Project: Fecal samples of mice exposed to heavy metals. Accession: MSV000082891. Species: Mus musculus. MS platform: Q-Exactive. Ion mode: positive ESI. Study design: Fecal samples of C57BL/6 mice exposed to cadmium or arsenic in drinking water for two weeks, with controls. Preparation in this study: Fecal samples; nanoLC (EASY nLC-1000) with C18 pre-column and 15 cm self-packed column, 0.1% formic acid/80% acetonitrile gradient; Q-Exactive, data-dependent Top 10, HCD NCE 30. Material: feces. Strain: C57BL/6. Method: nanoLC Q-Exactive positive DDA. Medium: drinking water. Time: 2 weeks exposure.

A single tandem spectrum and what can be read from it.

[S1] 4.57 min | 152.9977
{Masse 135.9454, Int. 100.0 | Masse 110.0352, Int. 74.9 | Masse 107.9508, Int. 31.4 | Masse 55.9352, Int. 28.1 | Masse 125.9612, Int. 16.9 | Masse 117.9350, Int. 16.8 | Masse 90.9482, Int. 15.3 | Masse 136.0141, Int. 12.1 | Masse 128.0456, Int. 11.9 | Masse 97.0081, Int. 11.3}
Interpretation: Probably not a sample metabolite as such: iron adduct ion, FeC4H10ONa+.
